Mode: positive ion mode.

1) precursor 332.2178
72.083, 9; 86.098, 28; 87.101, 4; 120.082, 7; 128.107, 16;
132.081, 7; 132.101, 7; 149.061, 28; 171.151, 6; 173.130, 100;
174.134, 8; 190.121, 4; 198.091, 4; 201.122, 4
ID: The ion is C15H30N3O5+. This scan alone may not settle the call. Observed at 3.3 min.

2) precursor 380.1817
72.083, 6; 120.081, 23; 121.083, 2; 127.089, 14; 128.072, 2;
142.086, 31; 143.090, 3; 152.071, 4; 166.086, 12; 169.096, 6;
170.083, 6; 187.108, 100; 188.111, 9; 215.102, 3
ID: [M+H]+ of C18H25N3O6; a weak lead is Asp-Val-Phe, CC(C)C(NC(=O)C(N)CC(=O)O)C(=O)NC(Cc1ccccc1)C(=O)O or something close to it. Likely class: Polypeptides. Estimated probability 0.70. Observed at 3.3 min.
Candidates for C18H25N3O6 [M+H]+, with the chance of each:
70% Asp-Val-Phe, CC(C)C(NC(=O)C(N)CC(=O)O)C(=O)NC(Cc1ccccc1)C(=O)O
30% something else
Fragment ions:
m/z 120.081 C8H10N+
m/z 142.086 C7H12NO2+
m/z 166.086 C9H12NO2+
m/z 187.108 C8H15N2O3+ loss of C10H11NO3

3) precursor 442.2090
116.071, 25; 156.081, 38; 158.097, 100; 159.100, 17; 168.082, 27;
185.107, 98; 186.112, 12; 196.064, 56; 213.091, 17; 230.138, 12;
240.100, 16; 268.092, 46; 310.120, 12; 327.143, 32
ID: By mass alone: 158.097 C11H12N+, 156.081 C11H10N+, 116.071 C5H10NO2+. Observed at 3.4 min.

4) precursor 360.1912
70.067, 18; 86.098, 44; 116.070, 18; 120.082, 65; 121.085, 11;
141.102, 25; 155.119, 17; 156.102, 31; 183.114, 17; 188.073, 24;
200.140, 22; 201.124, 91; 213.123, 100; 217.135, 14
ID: [M+H]+ of C19H25N3O4; probably Phe-Pro-Pro, NC(Cc1ccccc1)C(=O)N1CCCC1C(=O)N1CCCC1C(=O)O or a near isomer. Estimated probability 0.75. Observed at 3.4 min.
Candidates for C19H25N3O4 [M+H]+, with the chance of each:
75% Phe-Pro-Pro, NC(Cc1ccccc1)C(=O)N1CCCC1C(=O)N1CCCC1C(=O)O
25% something else
Fragment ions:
m/z 116.070 C5H10NO2+
m/z 120.082 C8H10N+
m/z 141.102 C7H13N2O+
m/z 156.102 C8H14NO2+
m/z 183.114 C9H15N2O2+ loss of C10H11NO2
m/z 200.140 C9H18N3O2+ loss of C10H8O2
m/z 201.124 C9H17N2O3+ loss of C10H9NO
m/z 213.123 C10H17N2O3+ loss of C9H9NO

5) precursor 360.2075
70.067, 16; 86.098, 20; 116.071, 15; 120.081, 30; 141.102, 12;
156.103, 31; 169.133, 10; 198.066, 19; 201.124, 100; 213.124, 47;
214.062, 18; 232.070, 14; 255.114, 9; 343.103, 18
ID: By mass alone: 156.103 C8H14NO2+, 120.081 C8H10N+, 116.071 C5H10NO2+. Commonly read as 120.081 (phenylalanine immonium), though other structures fit. Observed at 3.4 min.

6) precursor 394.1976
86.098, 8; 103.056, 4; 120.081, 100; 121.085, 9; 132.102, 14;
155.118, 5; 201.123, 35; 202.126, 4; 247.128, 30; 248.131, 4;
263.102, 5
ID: [M+H]+ of C19H27N3O6; a weak lead is Phe-Leu-Asp, CC(C)CC(NC(=O)C(N)Cc1ccccc1)C(=O)NC(CC(=O)O)C(=O)O or something close to it. Likely class: Carboxylic acids and derivatives. Estimated probability 0.52. Observed at 3.5 min.
Fragment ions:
m/z 120.081 C8H10N+
m/z 132.102 C6H14NO2+
m/z 155.118 C8H15N2O+
m/z 201.123 C9H17N2O3+ loss of C10H11NO3
m/z 247.128 C10H19N2O5+ loss of C9H9NO

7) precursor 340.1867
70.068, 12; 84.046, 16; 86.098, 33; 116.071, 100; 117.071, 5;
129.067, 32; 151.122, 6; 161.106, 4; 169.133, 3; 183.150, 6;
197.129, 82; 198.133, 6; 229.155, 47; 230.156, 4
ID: [M+H]+ of C16H25N3O5; a weak lead is CCC(C)C(NC(=O)C1CCC(=O)N1)C(=O)N1CCCC1C(=O)O or something close to it. Estimated probability 0.56. Observed at 3.5 min.
Candidates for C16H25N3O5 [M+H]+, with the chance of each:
56% CCC(C)C(NC(=O)C1CCC(=O)N1)C(=O)N1CCCC1C(=O)O
11% CC(C)CC(NC(=O)C1CCC(=O)N1)C(=O)N1CCCC1C(=O)O
33% something else
Fragment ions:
m/z 116.071 C5H10NO2+
m/z 129.067 C5H9N2O2+
m/z 151.122 C9H15N2+ loss of C7H11NO5
m/z 183.150 C10H19N2O+ loss of C6H7NO4
m/z 197.129 C10H17N2O2+ loss of C6H9NO3
m/z 229.155 C11H21N2O3+ loss of C5H5NO2

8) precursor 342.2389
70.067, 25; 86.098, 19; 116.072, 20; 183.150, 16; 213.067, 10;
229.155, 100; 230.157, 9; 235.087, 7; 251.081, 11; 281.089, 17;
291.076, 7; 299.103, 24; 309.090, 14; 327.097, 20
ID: Likely formula C17H31N3O4 ([M+H]+, ion C17H32N3O4+). Observed at 3.6 min.

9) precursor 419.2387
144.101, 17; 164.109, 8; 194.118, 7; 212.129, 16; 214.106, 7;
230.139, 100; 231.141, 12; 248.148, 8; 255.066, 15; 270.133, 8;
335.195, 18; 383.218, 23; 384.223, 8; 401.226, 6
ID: Likely formula C19H34N2O8 ([M+H]+, ion C19H35N2O8+). Likely class: Carboxylic acids and derivatives. Estimated probability 0.79. Observed at 3.6 min.
Fragment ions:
m/z 194.118 C11H16NO2+
m/z 212.129 C11H18NO3+
m/z 230.139 C11H20NO4+ loss of C8H15NO4
m/z 270.133 C13H20NO5+ loss of C6H15NO3
m/z 383.218 C19H31N2O6+ loss of 2 H2O

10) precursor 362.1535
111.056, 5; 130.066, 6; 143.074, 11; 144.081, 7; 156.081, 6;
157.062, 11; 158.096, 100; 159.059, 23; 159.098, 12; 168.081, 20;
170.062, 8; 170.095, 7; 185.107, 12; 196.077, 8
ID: Likely formula C18H23N3O3S ([M+H]+, ion C18H24N3O3S+). Likely class: Carboxylic acids and derivatives. This scan alone may not settle the call. Estimated probability 0.93. Observed at 3.7 min.
Candidates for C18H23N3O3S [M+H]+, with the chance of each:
16% CSCCC(NC(=O)C1Cc2c([nH]c3ccccc23)C(C)N1)C(=O)O (in silico)
84% something else
Fragment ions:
m/z 111.056 C5H7N2O+
m/z 130.066 C9H8N+
m/z 143.074 C10H9N+•
m/z 144.081 C10H10N+
m/z 156.081 C11H10N+
m/z 157.062 C6H9N2O3+
m/z 158.096 C11H12N+
m/z 159.059 C6H11N2OS+
m/z 185.107 C12H13N2+ loss of C6H11NO3S
m/z 196.077 C13H10NO+ loss of C5H14N2O2S

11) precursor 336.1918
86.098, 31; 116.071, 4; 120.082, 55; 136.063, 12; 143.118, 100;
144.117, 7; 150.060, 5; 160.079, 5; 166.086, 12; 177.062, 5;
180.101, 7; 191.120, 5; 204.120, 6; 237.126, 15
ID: [M+H]+ of C17H25N3O4; a weak lead is Gly-Leu-Phe, CC(C)CC(NC(=O)CN)C(=O)NC(Cc1ccccc1)C(=O)O or something close to it. This scan alone may not settle the call. Estimated probability 0.52. Observed at 3.7 min.
Candidates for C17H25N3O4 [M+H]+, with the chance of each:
18% Gly-Leu-Phe, CC(C)CC(NC(=O)CN)C(=O)NC(Cc1ccccc1)C(=O)O
5% Leu-Gly-Phe, CC(C)CC(N)C(=O)NCC(=O)NC(Cc1ccccc1)C(=O)O
5% Gly-Ile-Phe, CCC(C)C(NC(=O)CN)C(=O)NC(Cc1ccccc1)C(=O)O
3% Gly-Phe-Leu, CC(C)CC(NC(=O)C(Cc1ccccc1)NC(=O)CN)C(=O)O
69% something else
Fragment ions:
m/z 116.071 C5H10NO2+
m/z 120.082 C8H10N+
m/z 136.063 C7H8N2O+•
m/z 143.118 C7H15N2O+ loss of C10H11NO3
m/z 166.086 C9H12NO2+ loss of C8H14N2O2
m/z 237.126 C15H15N3+•

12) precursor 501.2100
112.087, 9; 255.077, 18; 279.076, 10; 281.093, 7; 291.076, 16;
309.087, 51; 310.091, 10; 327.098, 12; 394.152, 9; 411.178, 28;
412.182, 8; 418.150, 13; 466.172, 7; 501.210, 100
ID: Losses from the precursor: H2O + NH3 to 466.172. By mass alone: 112.087 C5H10N3+. Tentative formulas, best first: C23H29N6O7+ (score 0.42, explains 96%). Observed at 3.9 min.

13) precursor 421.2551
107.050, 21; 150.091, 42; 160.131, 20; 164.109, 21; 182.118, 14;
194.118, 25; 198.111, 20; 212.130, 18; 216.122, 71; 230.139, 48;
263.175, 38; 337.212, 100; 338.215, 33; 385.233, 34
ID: Losses from the precursor: 2 H2O to 385.233. Observed at 3.9 min.

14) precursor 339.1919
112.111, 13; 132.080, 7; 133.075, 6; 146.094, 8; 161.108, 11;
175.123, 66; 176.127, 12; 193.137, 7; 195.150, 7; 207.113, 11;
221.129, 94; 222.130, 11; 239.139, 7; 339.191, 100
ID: Tentative composition C17H27N2O5+. Another ion of the same compound would help confirm this. Estimated probability 0.56. Observed at 3.9 min.
Fragment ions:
m/z 112.111 C7H14N+
m/z 132.080 C9H10N+
m/z 161.108 C10H13N2+ loss of C7H14O5
m/z 175.123 C11H15N2+ loss of C6H12O5
m/z 195.150 C11H19N2O+ loss of C6H8O4
m/z 207.113 C11H15N2O2+ loss of C6H12O3
m/z 221.129 C12H17N2O2+ loss of C5H10O3
m/z 239.139 C12H19N2O3+ loss of C5H8O2
m/z 339.191 precursor

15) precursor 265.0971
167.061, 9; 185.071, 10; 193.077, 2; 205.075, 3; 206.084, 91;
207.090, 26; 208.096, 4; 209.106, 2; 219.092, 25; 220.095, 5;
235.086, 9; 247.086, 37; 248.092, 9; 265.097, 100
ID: Likely Perlolyrine, OCc1ccc(-c2nccc3c2[nH]c2ccccc23)o1 (C16H12N2O2, [M+H]+). Estimated probability 0.74. Observed at 3.9 min.
Candidates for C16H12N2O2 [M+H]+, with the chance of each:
74% Perlolyrine, OCc1ccc(-c2nccc3c2[nH]c2ccccc23)o1
26% something else
Fragment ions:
m/z 167.061 C11H7N2+ loss of C5H6O2
m/z 185.071 C11H9N2O+ loss of C5H4O
m/z 206.084 C14H10N2+•
m/z 219.092 C15H11N2+ loss of CH2O2
m/z 235.086 C15H11N2O+ loss of CH2O
m/z 247.086 C16H11N2O+ loss of H2O
m/z 265.097 precursor

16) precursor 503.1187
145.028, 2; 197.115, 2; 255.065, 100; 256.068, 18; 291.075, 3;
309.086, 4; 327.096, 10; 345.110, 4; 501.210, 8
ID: [M+H]+ of C24H22O12; a weak lead is Malonyldaidzin, O=C(O)CC(=O)OCC1OC(Oc2ccc3c(=O)c(-c4ccc(O)cc4)coc3c2)C(O)C(O)C1O or something close to it. Estimated probability 0.57. Observed at 3.9 min.
Candidates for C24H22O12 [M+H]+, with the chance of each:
20% O=C(O)CC(=O)OCC1OC(Oc2cc(O)c3c(=O)c(-c4ccccc4)coc3c2)C(O)C(O)C1O
16% O=C(O)CC(=O)OC1C(Oc2ccc3c(=O)c(-c4ccc(O)cc4)coc3c2)OC(CO)C(O)C1O
9% Malonyldaidzin, O=C(O)CC(=O)OCC1OC(Oc2ccc3c(=O)c(-c4ccc(O)cc4)coc3c2)C(O)C(O)C1O
8% O=C(CC(=O)OC1OC(CO)C(O)C(O)C1O)Oc1ccc2c(=O)c(-c3ccc(O)cc3)coc2c1
4% O=C(O)CC(=O)Oc1ccc(-c2coc3cc(OC4OC(CO)C(O)C(O)C4O)ccc3c2=O)cc1
43% something else
Fragment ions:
m/z 255.065 C15H11O4+

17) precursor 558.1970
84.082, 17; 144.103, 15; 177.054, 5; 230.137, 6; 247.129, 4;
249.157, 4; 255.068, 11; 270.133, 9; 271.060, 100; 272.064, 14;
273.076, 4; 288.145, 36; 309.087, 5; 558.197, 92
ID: Likely formula C28H31NO11 ([M+H]+, ion C28H32NO11+). Estimated probability 0.87. Observed at 4.0 min.
Fragment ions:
m/z 177.054 C10H9O3+
m/z 271.060 C15H11O5+
m/z 273.076 C15H13O5+
m/z 288.145 C13H22NO6+
m/z 558.197 precursor

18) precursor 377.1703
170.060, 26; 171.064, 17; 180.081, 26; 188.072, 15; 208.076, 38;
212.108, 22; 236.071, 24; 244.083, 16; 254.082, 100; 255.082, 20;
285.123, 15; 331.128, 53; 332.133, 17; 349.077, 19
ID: Losses from the precursor: C2H6O to 331.128. Observed at 4.0 min.

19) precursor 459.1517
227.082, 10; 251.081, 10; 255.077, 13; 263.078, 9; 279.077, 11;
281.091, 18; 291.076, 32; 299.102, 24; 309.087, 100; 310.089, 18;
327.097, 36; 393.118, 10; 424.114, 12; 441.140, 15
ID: Losses from the precursor: H2O + NH3 to 424.114. Tentative formulas, best first: C22H27N4O3S2+ (score 0.33, explains 91%); C21H23N4O8+ (score 0.32, explains 82%). Observed at 4.1 min.

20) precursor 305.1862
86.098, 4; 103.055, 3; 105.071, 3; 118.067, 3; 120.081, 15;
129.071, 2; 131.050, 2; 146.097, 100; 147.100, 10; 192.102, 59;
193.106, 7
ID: Likely formula C17H24N2O3 ([M+H]+, ion C17H25N2O3+). Likely class: Carboxylic acids and derivatives. Estimated probability 0.74. Observed at 4.1 min.
Fragment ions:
m/z 120.081 C8H10N+ loss of C9H15NO3
m/z 146.097 C10H12N+ loss of C7H13NO3
m/z 192.102 C11H14NO2+ loss of C6H11NO

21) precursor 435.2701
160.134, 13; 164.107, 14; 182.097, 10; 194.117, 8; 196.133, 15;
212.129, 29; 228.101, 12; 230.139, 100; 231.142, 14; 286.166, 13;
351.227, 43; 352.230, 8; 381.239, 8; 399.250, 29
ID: Losses from the precursor: 2 H2O to 399.250. Tentative formulas, best first: C20H39N2O8+ (score 0.76, explains 76%). If right, neutral C20H38N2O8, [M+H]+. Under C20H39N2O8+: fragments: 399.250 C20H35N2O6+, 381.239 C20H33N2O5+, 351.227 C19H31N2O4+, 286.166 C14H24NO5+, 230.139 C11H20NO4+, 212.129 C11H18NO3+, 196.133 C11H18NO2+, 194.117 C11H16NO2+, 182.097 C13H12N+, 164.107 C10H14NO+, 160.134 C8H18NO2+. Observed at 4.1 min.

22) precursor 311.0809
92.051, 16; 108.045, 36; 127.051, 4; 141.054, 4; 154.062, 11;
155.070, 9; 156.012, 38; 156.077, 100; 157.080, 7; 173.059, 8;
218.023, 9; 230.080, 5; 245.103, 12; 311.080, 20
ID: Likely Sulfadimethoxine, COc1cc(NS(=O)(=O)c2ccc(N)cc2)nc(OC)n1 (C12H14N4O4S, [M+H]+). Likely class: Benzene and substituted derivatives. Estimated probability 0.79. Observed at 4.4 min.
Candidates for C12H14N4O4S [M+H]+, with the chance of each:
79% Sulfadimethoxine, COc1cc(NS(=O)(=O)c2ccc(N)cc2)nc(OC)n1
9% sulphamoprine, COc1cc(OC)nc(NS(=O)(=O)c2ccc(N)cc2)n1
5% Sulfadoxine, COc1ncnc(NS(=O)(=O)c2ccc(N)cc2)c1OC
7% something else
Fragment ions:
m/z 108.045 C6H6NO+
m/z 154.062 C6H8N3O2+ loss of C6H7NO2S
m/z 156.012 C6H6NO2S+ loss of C6H9N3O2
m/z 156.077 C6H10N3O2+ loss of C6H5NO2S
m/z 218.023 C6H8N3O4S+ loss of C6H7N
m/z 245.103 C12H13N4O2+ loss of H2O2S
m/z 311.080 precursor

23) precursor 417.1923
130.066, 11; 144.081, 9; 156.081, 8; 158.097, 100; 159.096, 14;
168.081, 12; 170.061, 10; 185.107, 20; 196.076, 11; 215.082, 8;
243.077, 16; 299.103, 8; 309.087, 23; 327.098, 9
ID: By mass alone: 158.097 C11H12N+, 156.081 C11H10N+, 144.081 C10H10N+, 130.066 C9H8N+. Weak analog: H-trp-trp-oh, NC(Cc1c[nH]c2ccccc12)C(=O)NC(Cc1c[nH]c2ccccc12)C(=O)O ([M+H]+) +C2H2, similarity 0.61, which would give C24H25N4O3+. Observed at 4.4 min.

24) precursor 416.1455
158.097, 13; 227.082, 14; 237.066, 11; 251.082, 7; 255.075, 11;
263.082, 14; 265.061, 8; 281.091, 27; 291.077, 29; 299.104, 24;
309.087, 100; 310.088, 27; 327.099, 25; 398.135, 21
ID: Likely formula C20H21N3O7 ([M+H]+, ion C20H22N3O7+). Estimated probability 0.78. Observed at 4.4 min.
Fragment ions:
m/z 158.097 C11H12N+
m/z 227.082 C13H11N2O2+ loss of C7H11NO5
m/z 237.066 C14H9N2O2+ loss of C6H13NO5
m/z 251.082 C15H11N2O2+ loss of C5H11NO5
m/z 255.075 C11H13NO6+•
m/z 263.082 C16H11N2O2+ loss of C4H11NO5
m/z 265.061 C15H9N2O3+ loss of C5H13NO4
m/z 281.091 C16H13N2O3+ loss of C4H9NO4
m/z 291.077 C17H11N2O3+ loss of C3H11NO4
m/z 299.104 C16H15N2O4+ loss of C4H7NO3
m/z 309.087 C17H13N2O4+ loss of C3H9NO3
m/z 327.099 C17H15N2O5+ loss of C3H7NO2
m/z 398.135 C20H20N3O6+ loss of H2O

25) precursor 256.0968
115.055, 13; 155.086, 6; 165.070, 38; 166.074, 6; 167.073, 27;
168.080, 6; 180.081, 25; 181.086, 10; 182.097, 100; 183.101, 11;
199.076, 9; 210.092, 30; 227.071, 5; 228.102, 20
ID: Tentatively O=Cc1ccc2n1C(Cc1ccccc1)C(=O)OC2 (C15H13NO3, [M+H]+). Estimated probability 0.62. Observed at 4.5 min.
Candidates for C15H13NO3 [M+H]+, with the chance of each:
62% O=Cc1ccc2n1C(Cc1ccccc1)C(=O)OC2
4% O=C(O)Cc1cc2c([nH]1)C(=O)c1ccccc1CC2
34% something else
Fragment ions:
m/z 115.055 C9H7+ loss of C6H7NO3
m/z 155.086 C12H11+ loss of C3H3NO3
m/z 165.070 C13H9+ loss of C2H5NO3
m/z 167.073 C12H9N+•
m/z 168.080 C12H10N+ loss of C3H4O3
m/z 180.081 C13H10N+ loss of C2H4O3
m/z 182.097 C13H12N+ loss of C2H2O3
m/z 199.076 C13H11O2+ loss of C2H3NO
m/z 210.092 C14H12NO+ loss of CH2O2
m/z 227.071 C14H11O3+ loss of CH3N
m/z 228.102 C14H14NO2+ loss of CO

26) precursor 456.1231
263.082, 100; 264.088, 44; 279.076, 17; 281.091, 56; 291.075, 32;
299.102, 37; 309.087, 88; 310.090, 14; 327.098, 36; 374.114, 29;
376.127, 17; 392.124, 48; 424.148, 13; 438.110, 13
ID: Tentative composition C22H22N3O6S+. Estimated probability 0.56. Observed at 4.5 min.
Fragment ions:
m/z 263.082 C16H11N2O2+ loss of C6H11NO4S
m/z 279.076 C16H11N2O3+ loss of C6H11NO3S
m/z 281.091 C13H15NO6+•
m/z 291.075 C14H13NO6+•
m/z 309.087 C17H13N2O4+ loss of C5H9NO2S
m/z 327.098 C17H15N2O5+ loss of C5H7NOS
m/z 374.114 C21H16N3O4+ loss of CH6O2S
m/z 392.124 C21H18N3O5+ loss of CH4OS

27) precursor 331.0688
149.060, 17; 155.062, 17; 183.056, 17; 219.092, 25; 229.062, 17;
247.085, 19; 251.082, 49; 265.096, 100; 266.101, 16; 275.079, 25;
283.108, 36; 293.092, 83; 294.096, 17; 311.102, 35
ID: The ion is C17H12N2NaO4+. Another ion of the same compound would help confirm this. Some main peaks are unassigned, so the spectrum may be mixed. Observed at 4.6 min.

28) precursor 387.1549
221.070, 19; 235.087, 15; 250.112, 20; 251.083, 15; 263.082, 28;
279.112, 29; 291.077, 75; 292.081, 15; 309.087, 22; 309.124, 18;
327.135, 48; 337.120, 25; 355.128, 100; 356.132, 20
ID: Tentative composition C20H23N2O6+. This scan alone may not settle the call. Estimated probability 0.63. Observed at 4.7 min.
Fragment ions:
m/z 221.070 C14H9N2O+ loss of C6H14O5
m/z 235.087 C15H11N2O+ loss of C5H12O5
m/z 251.083 C15H11N2O2+ loss of C5H12O4
m/z 279.112 C17H15N2O2+ loss of C3H8O4
m/z 291.077 C17H11N2O3+ loss of C3H12O3
m/z 309.087 C17H13N2O4+ loss of C3H10O2
m/z 309.124 C18H17N2O3+ loss of C2H6O3
m/z 327.135 C18H19N2O4+ loss of C2H4O2
m/z 337.120 C19H17N2O4+ loss of CH6O2
m/z 355.128 C19H19N2O5+ loss of CH4O

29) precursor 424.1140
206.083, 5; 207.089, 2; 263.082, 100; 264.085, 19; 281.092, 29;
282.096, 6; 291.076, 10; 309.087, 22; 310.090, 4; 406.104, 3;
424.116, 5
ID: Likely formula C21H17N3O7 ([M+H]+, ion C21H18N3O7+). Estimated probability 0.85. Observed at 4.7 min.
Candidates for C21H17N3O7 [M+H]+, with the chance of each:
17% O=C(O)CC(NC(=O)c1cc2c([nH]c3ccccc32)c(-c2ccc(CO)o2)n1)C(=O)O (in silico)
83% something else
Fragment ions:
m/z 263.082 C16H11N2O2+ loss of C5H7NO5
m/z 281.092 C16H13N2O3+ loss of C5H5NO4
m/z 291.076 C17H11N2O3+ loss of C4H7NO4
m/z 309.087 C17H13N2O4+ loss of C4H5NO3
m/z 424.116 precursor

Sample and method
Source given for the study: food metagenome
Mass spectrometer: maXis
Run details: food category: food_source_plant; extract: ethanol-water (19:1); method: C18 reverse phase UHPLC, ESI positive, Bruker maXis impact HD; setting: solid material, frozen; material: Miso_fermented_soybean_paste
Study: GFOP - Food - Beverage - Data set 1
